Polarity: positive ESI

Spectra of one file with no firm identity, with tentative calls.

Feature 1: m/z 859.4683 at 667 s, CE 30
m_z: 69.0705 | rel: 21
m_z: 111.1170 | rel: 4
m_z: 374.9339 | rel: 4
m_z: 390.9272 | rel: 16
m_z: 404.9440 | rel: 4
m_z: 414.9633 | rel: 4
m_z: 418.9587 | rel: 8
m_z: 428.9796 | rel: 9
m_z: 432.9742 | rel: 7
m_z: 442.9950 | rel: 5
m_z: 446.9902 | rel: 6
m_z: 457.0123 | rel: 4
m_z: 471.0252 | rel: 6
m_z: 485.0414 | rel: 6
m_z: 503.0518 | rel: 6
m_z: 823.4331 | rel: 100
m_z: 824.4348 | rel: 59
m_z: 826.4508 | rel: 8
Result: Mass differences fit H2O + NH3 to 824.4348. By mass alone: 69.0705 C5H9+.

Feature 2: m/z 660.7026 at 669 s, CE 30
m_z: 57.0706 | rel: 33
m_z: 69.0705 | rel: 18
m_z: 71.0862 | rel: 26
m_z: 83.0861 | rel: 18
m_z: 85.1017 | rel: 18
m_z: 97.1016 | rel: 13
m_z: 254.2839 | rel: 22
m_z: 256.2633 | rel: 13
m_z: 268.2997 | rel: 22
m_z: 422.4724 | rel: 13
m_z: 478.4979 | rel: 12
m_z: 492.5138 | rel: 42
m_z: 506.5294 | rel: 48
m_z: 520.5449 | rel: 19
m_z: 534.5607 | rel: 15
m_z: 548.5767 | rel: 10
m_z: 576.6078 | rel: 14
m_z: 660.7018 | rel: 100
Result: By mass alone: 97.1016 C7H13+, 85.1017 C6H13+, 83.0861 C6H11+, 71.0862 C5H11+, 69.0705 C5H9+, 57.0706 C4H9+.

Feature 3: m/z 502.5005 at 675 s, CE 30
m_z: 55.0550 | rel: 9 | ann: C4H7+
m_z: 57.0706 | rel: 12 | ann: C4H9+
m_z: 67.0549 | rel: 31 | ann: C5H7+
m_z: 69.0705 | rel: 12 | ann: C5H9+
m_z: 71.0861 | rel: 9 | ann: C5H11+
m_z: 81.0705 | rel: 45 | ann: C6H9+
m_z: 83.0861 | rel: 13 | ann: C6H11+
m_z: 93.0703 | rel: 8 | ann: C7H9+
m_z: 95.0860 | rel: 55 | ann: C7H11+
m_z: 97.1016 | rel: 8 | ann: C7H13+
m_z: 109.1014 | rel: 32 | ann: C8H13+
m_z: 121.1013 | rel: 7 | ann: C9H13+
m_z: 123.1170 | rel: 10 | ann: C9H15+
m_z: 133.1013 | rel: 9 | ann: C10H13+
m_z: 135.1169 | rel: 11 | ann: C10H15+
m_z: 256.2628 | rel: 7
m_z: 264.2684 | rel: 94
m_z: 502.4980 | rel: 100 | ann: precursor
Result: Ion formula probably C34H64NO+. Confidence 0.56.

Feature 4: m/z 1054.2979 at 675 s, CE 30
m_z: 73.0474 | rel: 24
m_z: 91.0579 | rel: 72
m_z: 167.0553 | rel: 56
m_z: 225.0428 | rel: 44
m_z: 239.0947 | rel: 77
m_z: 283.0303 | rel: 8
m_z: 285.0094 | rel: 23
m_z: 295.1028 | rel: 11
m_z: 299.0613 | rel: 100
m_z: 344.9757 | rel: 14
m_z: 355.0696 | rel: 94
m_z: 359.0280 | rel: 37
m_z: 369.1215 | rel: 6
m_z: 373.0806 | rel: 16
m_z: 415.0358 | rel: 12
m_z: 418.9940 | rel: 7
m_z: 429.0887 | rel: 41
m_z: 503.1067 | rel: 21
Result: Likely siloxane background ion. Confidence 0.95.

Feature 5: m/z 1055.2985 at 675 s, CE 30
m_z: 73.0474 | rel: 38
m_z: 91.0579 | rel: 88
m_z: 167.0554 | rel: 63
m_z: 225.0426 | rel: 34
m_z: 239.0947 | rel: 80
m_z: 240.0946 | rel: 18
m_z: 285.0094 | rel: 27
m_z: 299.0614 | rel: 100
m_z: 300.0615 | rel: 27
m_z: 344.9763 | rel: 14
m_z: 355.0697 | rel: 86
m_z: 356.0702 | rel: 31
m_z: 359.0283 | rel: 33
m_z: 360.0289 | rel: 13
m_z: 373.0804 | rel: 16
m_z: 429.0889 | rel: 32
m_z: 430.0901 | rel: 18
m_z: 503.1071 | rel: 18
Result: Likely siloxane background ion. Confidence 0.95.

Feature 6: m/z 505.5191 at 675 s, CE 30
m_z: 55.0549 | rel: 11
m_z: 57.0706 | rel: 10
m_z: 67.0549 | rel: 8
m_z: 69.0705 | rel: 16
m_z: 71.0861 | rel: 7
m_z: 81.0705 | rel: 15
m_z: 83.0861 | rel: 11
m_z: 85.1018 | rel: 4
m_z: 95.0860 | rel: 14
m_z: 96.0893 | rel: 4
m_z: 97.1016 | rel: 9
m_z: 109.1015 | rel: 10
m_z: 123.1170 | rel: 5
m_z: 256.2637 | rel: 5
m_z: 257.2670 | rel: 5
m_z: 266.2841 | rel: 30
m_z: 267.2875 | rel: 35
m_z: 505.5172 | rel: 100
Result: Ion formula probably C34H66NO+. What was isolated is the M+1 isotope of that ion. Confidence 0.71.

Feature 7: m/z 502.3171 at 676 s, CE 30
m_z: 57.0705 | rel: 5 | ann: C4H9+
m_z: 67.0548 | rel: 6 | ann: C5H7+
m_z: 81.0703 | rel: 8 | ann: C6H9+
m_z: 85.0653 | rel: 10 | ann: C5H9O+
m_z: 91.0546 | rel: 11 | ann: C7H7+ benzyl/tropylium
m_z: 95.0858 | rel: 9 | ann: C7H11+
m_z: 107.0856 | rel: 4
m_z: 111.0806 | rel: 6 | ann: C7H11O+
m_z: 127.0753 | rel: 4 | ann: C7H11O2+
m_z: 133.1011 | rel: 100 | ann: C10H13+
m_z: 147.0804 | rel: 5 | ann: C10H11O+
m_z: 149.0958 | rel: 24 | ann: C10H13O+
m_z: 153.0909 | rel: 6 | ann: C9H13O2+
m_z: 171.1015 | rel: 15 | ann: C9H15O3+
m_z: 189.1122 | rel: 14 | ann: C9H17O4+
m_z: 264.2682 | rel: 6
m_z: 337.1997 | rel: 9
m_z: 485.2896 | rel: 6
Result: Likely CCCc1ccc(C2OC(C(O)CO)C3OC(c4ccc(CCC)cc4)OC(CCC)C3O2)cc1 (C29H40O6, [M+NH4]+). Class: Benzene and substituted derivatives. Confidence 0.79.
Ranked candidates for C29H40O6 [M+NH4]+: CCCc1ccc(C2OC(C(O)CO)C3OC(c4ccc(CCC)cc4)OC(CCC)C3O2)cc1 (79%); other (21%)

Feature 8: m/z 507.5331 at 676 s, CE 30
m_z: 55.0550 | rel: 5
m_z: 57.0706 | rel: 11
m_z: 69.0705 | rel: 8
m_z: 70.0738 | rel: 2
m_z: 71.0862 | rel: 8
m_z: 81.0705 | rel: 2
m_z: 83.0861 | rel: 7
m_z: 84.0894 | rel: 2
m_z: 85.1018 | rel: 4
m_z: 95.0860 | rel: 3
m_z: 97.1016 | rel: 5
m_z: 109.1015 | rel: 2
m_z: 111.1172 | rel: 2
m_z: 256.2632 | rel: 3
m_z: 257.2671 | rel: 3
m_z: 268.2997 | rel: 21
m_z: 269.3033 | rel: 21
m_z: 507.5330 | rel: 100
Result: The ion is C34H68NO+. What was isolated is the M+1 isotope of that ion. Confidence 0.98.

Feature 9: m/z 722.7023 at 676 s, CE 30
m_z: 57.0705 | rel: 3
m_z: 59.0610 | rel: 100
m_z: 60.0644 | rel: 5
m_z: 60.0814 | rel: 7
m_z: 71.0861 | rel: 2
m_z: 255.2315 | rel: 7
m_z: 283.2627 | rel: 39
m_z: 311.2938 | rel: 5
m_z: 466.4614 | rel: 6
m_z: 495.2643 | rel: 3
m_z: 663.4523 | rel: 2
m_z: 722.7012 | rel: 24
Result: By mass alone: 60.0814 C3H10N+, 59.0610 C2H7N2+.

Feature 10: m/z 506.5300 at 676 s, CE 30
m_z: 55.0550 | rel: 6 | ann: C4H7+
m_z: 57.0706 | rel: 13 | ann: C4H9+
m_z: 67.0549 | rel: 2 | ann: C5H7+
m_z: 69.0705 | rel: 9 | ann: C5H9+
m_z: 71.0862 | rel: 9 | ann: C5H11+
m_z: 81.0705 | rel: 3 | ann: C6H9+
m_z: 83.0861 | rel: 11 | ann: C6H11+
m_z: 85.1018 | rel: 5 | ann: C6H13+
m_z: 88.0762 | rel: 1
m_z: 95.0860 | rel: 4 | ann: C7H11+
m_z: 97.1016 | rel: 6 | ann: C7H13+
m_z: 109.1017 | rel: 3 | ann: C8H13+
m_z: 111.1171 | rel: 3 | ann: C8H15+
m_z: 226.2535 | rel: 1
m_z: 239.2370 | rel: 2 | ann: C16H31O+
m_z: 256.2632 | rel: 7
m_z: 268.2998 | rel: 47
m_z: 506.5296 | rel: 100 | ann: precursor
Result: The ion is C34H68NO+. Class: Fatty Acyls. Confidence 1.00.

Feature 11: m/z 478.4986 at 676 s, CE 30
m_z: 55.0549 | rel: 5 | ann: C4H7+
m_z: 57.0706 | rel: 9 | ann: C4H9+
m_z: 69.0705 | rel: 9 | ann: C5H9+
m_z: 71.0862 | rel: 7 | ann: C5H11+
m_z: 81.0704 | rel: 2 | ann: C6H9+
m_z: 83.0861 | rel: 8 | ann: C6H11+
m_z: 85.1017 | rel: 5 | ann: C6H13+
m_z: 88.0761 | rel: 1 | ann: C4H10NO+
m_z: 95.0860 | rel: 4 | ann: C7H11+
m_z: 97.1016 | rel: 6 | ann: C7H13+
m_z: 109.1015 | rel: 1 | ann: C8H13+
m_z: 111.1171 | rel: 2 | ann: C8H15+
m_z: 211.2054 | rel: 2 | ann: C14H27O+
m_z: 228.2320 | rel: 4
m_z: 240.2684 | rel: 16
m_z: 256.2633 | rel: 2
m_z: 268.2997 | rel: 27
m_z: 478.4980 | rel: 100 | ann: precursor
Result: The ion is C32H64NO+. Confidence 0.99.

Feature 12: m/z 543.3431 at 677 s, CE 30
m_z: 59.0610 | rel: 100 | ann: C2H7N2+
m_z: 303.4884 | rel: 4
Result: The ion is C31H47N2O6+. Another ion of the same compound would help confirm this. Confidence 0.98.

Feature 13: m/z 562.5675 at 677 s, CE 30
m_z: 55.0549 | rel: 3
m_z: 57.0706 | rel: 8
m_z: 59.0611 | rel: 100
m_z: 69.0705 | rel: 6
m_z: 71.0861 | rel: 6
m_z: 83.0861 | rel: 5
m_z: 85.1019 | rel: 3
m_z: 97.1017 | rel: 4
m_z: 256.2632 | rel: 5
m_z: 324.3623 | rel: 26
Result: Candidate ion formulas, none certain: C36H72N3O+ 0.14. By mass alone: 71.0861 C5H11+, 69.0705 C5H9+, 59.0611 C2H7N2+, 57.0706 C4H9+.

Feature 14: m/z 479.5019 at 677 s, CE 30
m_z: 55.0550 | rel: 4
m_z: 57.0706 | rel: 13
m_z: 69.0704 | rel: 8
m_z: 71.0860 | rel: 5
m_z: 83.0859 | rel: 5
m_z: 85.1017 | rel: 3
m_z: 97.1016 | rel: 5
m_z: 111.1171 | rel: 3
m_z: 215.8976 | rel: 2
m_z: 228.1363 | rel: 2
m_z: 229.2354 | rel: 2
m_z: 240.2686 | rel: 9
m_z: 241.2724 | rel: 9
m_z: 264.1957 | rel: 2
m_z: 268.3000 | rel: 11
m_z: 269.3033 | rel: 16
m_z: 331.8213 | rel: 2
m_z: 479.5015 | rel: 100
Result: Likely formula C32H63NO ([M+H]+, ion C32H64NO+). What was isolated is the M+1 isotope of that ion. Confidence 0.74.

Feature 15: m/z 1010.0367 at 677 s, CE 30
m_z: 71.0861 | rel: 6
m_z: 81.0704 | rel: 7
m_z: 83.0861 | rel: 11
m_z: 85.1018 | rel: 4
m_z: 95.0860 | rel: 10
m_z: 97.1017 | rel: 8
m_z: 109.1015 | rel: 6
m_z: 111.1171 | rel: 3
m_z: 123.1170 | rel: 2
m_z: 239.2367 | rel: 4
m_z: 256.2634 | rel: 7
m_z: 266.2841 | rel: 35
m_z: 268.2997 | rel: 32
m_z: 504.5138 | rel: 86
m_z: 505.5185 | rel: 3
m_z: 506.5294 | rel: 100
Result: By mass alone: 109.1015 C8H13+, 97.1017 C7H13+, 95.0860 C7H11+, 83.0861 C6H11+, 81.0704 C6H9+, 71.0861 C5H11+.

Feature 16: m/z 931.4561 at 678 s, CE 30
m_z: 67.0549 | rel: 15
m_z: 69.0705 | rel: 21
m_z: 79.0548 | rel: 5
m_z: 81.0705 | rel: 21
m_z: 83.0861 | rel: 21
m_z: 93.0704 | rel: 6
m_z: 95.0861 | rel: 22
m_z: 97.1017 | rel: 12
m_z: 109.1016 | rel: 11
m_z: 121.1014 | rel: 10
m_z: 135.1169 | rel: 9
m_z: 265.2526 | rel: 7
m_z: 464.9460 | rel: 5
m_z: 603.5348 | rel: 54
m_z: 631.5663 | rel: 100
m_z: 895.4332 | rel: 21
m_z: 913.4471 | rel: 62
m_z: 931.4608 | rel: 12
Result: Mass differences fit H2O to 913.4471. By mass alone: 135.1169 C10H15+, 121.1014 C9H13+, 109.1016 C8H13+, 97.1017 C7H13+, 95.0861 C7H11+, 93.0704 C7H9+, 83.0861 C6H11+, 81.0705 C6H9+, 79.0548 C6H7+, 69.0705 C5H9+, 67.0549 C5H7+.

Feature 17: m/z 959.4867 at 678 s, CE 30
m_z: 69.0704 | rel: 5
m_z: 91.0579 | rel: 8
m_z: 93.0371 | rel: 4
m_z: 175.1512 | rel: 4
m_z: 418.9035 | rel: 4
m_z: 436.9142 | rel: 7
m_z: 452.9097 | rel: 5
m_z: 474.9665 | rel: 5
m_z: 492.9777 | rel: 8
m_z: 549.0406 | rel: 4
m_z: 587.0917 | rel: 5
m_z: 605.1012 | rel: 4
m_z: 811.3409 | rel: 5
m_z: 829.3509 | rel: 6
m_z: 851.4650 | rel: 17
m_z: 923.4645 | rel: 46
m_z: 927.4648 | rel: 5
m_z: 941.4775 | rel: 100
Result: Mass differences fit H2O to 941.4775. By mass alone: 69.0704 C5H9+.

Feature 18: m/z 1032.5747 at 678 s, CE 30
m_z: 91.0579 | rel: 6
m_z: 93.0371 | rel: 4
m_z: 436.9149 | rel: 5
m_z: 452.9095 | rel: 4
m_z: 507.9019 | rel: 4
m_z: 524.9139 | rel: 4
m_z: 525.9143 | rel: 7
m_z: 549.0397 | rel: 4
m_z: 580.9750 | rel: 7
m_z: 581.9766 | rel: 9
m_z: 907.5280 | rel: 11 | ann: C45H79O18+
m_z: 942.4819 | rel: 6
m_z: 979.5287 | rel: 41 | ann: C51H79O18+
m_z: 983.5274 | rel: 4 | ann: C50H79O19+
m_z: 997.5412 | rel: 100 | ann: C51H81O19+
m_z: 998.4901 | rel: 12
m_z: 1014.4788 | rel: 52
m_z: 1015.5484 | rel: 6 | ann: C51H83O20+
Result: Ion formula probably C51H86NO20+. Confidence 0.75.

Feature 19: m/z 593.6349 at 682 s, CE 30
m_z: 57.0705 | rel: 3
m_z: 59.0610 | rel: 24 | ann: C2H7N2+
m_z: 71.0861 | rel: 7 | ann: C5H11+
m_z: 88.0762 | rel: 6 | ann: C4H10NO+
m_z: 88.1126 | rel: 100 | ann: C5H14N+
m_z: 268.2992 | rel: 7
m_z: 309.3257 | rel: 5
m_z: 310.3098 | rel: 21
m_z: 327.3360 | rel: 4
m_z: 506.5299 | rel: 21 | ann: C34H68NO+
Result: Ion formula probably C39H81N2O+. Confidence 0.66.

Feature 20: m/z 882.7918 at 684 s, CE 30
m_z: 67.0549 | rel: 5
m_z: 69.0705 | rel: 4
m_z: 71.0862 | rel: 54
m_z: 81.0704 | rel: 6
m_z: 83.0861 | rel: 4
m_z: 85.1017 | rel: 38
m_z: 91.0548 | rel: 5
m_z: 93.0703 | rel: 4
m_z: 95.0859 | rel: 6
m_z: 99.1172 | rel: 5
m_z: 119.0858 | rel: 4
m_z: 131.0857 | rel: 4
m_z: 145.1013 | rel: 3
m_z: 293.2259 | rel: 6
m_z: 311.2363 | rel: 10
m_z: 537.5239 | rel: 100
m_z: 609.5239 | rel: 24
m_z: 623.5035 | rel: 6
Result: The ion is C57H104NO5+.

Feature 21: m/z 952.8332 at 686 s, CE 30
m_z: 67.0548 | rel: 71 | ann: C5H7+
m_z: 69.0705 | rel: 60 | ann: C5H9+
m_z: 71.0861 | rel: 37 | ann: C5H11+
m_z: 81.0704 | rel: 93 | ann: C6H9+
m_z: 83.0860 | rel: 54 | ann: C6H11+
m_z: 91.0548 | rel: 43 | ann: C7H7+
m_z: 93.0703 | rel: 41 | ann: C7H9+
m_z: 95.0860 | rel: 95 | ann: C7H11+
m_z: 97.1016 | rel: 31 | ann: C7H13+
m_z: 109.1014 | rel: 47 | ann: C8H13+
m_z: 121.1013 | rel: 35 | ann: C9H13+
m_z: 237.0791 | rel: 48 | ann: C15H11NO2+•
m_z: 313.2520 | rel: 33
m_z: 603.5342 | rel: 41
m_z: 605.5504 | rel: 100
m_z: 651.5342 | rel: 61
m_z: 653.5504 | rel: 83
m_z: 935.8053 | rel: 45
Result: The ion is C61H110NO6+. Confidence 1.00.

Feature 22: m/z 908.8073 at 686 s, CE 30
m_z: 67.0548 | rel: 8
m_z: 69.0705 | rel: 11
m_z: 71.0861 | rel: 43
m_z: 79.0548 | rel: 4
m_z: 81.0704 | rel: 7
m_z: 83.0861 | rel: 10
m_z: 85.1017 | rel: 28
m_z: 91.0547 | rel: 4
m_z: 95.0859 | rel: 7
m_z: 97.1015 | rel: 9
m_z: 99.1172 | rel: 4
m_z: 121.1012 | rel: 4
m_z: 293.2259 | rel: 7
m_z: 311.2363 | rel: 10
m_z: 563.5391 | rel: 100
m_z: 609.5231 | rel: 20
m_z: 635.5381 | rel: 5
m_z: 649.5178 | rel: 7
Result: The ion is C59H106NO5+.

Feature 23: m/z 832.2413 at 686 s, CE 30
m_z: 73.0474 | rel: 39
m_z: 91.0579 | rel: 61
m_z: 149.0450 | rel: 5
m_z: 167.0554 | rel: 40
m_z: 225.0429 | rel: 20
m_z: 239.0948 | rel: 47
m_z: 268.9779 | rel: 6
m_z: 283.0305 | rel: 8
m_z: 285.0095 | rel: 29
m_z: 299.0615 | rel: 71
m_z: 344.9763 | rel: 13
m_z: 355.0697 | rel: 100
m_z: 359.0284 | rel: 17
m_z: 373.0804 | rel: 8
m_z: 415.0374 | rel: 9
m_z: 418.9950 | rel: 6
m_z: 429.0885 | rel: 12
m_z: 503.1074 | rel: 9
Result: Likely siloxane background ion. Confidence 0.95.

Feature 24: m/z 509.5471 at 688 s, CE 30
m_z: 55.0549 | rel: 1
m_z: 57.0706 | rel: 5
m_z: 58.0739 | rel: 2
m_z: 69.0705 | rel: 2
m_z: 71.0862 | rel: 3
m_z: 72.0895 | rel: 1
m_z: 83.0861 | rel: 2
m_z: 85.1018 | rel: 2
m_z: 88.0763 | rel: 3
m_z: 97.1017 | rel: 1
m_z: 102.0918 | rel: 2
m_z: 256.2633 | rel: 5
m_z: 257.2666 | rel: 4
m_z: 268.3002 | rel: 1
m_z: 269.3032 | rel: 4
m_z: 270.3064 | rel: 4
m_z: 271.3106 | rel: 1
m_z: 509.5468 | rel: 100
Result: By mass alone: 102.0918 C5H12NO+, 97.1017 C7H13+, 88.0763 C4H10NO+, 85.1018 C6H13+, 83.0861 C6H11+, 71.0862 C5H11+, 69.0705 C5H9+, 57.0706 C4H9+, 55.0549 C4H7+.

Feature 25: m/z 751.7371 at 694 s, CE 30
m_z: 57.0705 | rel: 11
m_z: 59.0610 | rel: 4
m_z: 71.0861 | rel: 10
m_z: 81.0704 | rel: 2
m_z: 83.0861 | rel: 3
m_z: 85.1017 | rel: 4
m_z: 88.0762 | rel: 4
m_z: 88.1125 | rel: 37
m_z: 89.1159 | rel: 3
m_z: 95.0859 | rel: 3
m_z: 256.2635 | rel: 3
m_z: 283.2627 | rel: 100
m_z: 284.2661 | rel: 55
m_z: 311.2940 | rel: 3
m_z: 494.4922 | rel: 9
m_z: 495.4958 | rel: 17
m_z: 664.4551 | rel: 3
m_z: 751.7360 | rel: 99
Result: By mass alone: 88.1125 C5H14N+, 71.0861 C5H11+, 57.0705 C4H9+.
